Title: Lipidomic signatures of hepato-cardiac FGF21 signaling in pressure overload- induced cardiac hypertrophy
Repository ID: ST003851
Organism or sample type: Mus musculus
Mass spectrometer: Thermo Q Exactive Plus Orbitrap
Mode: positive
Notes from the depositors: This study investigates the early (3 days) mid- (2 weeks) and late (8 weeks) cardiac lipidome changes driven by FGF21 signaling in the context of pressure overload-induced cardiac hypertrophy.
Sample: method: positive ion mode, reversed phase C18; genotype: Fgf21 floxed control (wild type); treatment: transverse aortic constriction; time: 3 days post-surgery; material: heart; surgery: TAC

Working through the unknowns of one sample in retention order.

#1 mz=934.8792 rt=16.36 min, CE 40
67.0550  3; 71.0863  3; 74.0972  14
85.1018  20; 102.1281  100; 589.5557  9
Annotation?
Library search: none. No confident formula. Fragments with one fitting formula: 102.1281 C6H16N+, 85.1018 C6H13+, 74.0972 C4H12N+.

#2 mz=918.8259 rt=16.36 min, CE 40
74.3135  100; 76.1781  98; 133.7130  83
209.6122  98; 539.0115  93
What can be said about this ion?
Best ion formula, uncertain: C58H110NO6+. What was isolated is the M+2 isotope of that ion. The spectrum may be mixed.

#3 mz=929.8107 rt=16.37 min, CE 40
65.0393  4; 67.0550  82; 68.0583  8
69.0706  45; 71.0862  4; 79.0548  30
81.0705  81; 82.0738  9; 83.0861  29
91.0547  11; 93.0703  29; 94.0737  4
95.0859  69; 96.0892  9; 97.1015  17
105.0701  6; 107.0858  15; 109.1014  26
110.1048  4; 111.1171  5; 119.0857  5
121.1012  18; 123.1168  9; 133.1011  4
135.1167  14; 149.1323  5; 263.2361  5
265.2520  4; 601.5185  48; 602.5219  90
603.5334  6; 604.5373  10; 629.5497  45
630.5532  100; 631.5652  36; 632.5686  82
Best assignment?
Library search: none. No confident formula. Fragments with one fitting formula: 149.1323 C11H17+, 135.1167 C10H15+, 123.1168 C9H15+, 121.1012 C9H13+, 109.1014 C8H13+, 107.0858 C8H11+, 105.0701 C8H9+, 97.1015 C7H13+, 95.0859 C7H11+, 93.0703 C7H9+, 91.0547 C7H7+, 83.0861 C6H11+, 81.0705 C6H9+, 79.0548 C6H7+, 69.0706 C5H9+, 67.0550 C5H7+. The spectrum may be mixed.

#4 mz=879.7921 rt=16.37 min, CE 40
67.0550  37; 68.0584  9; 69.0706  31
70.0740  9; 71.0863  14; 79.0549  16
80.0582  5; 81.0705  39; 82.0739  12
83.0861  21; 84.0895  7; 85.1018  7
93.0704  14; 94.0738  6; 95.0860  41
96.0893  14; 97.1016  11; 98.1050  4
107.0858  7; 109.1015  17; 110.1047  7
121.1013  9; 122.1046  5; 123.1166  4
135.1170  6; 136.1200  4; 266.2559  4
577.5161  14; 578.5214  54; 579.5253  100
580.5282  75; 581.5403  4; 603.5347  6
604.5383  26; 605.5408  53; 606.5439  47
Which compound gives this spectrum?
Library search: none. No confident formula. Fragments with one fitting formula: 135.1170 C10H15+, 121.1013 C9H13+, 109.1015 C8H13+, 107.0858 C8H11+, 97.1016 C7H13+, 95.0860 C7H11+, 93.0704 C7H9+, 85.1018 C6H13+, 83.0861 C6H11+, 81.0705 C6H9+, 79.0549 C6H7+, 71.0863 C5H11+, 69.0706 C5H9+, 67.0550 C5H7+. The spectrum may be mixed.

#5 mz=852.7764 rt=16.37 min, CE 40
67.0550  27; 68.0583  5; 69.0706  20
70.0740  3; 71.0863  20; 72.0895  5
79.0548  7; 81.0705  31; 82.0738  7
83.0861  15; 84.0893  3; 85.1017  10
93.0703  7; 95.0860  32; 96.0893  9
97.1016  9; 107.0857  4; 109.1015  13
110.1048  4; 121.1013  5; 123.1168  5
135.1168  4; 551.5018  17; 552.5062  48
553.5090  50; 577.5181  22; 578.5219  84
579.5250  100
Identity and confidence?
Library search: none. No confident formula. Fragments with one fitting formula: 121.1013 C9H13+, 109.1015 C8H13+, 97.1016 C7H13+, 95.0860 C7H11+, 93.0703 C7H9+, 85.1017 C6H13+, 83.0861 C6H11+, 81.0705 C6H9+, 79.0548 C6H7+, 71.0863 C5H11+, 69.0706 C5H9+, 67.0550 C5H7+. The spectrum may be mixed.

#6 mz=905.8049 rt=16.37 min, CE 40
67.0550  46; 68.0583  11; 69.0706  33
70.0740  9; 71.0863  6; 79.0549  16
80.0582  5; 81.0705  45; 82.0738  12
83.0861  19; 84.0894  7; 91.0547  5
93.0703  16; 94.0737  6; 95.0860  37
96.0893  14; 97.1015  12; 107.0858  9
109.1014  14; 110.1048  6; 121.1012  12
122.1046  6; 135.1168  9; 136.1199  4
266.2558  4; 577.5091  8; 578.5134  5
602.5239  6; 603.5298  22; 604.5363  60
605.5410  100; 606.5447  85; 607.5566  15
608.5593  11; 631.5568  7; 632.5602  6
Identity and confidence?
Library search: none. No confident formula. Fragments with one fitting formula: 135.1168 C10H15+, 121.1012 C9H13+, 109.1014 C8H13+, 107.0858 C8H11+, 97.1015 C7H13+, 95.0860 C7H11+, 93.0703 C7H9+, 83.0861 C6H11+, 81.0705 C6H9+, 79.0549 C6H7+, 71.0863 C5H11+, 69.0706 C5H9+, 67.0550 C5H7+. The spectrum may be mixed.

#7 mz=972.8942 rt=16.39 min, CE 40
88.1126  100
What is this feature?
Best ion formula, uncertain: C62H118NO6+.

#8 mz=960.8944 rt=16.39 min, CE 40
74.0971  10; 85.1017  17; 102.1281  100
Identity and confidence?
Best ion formula, uncertain: C61H118NO6+.
Peaks:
85.1017 C6H13+
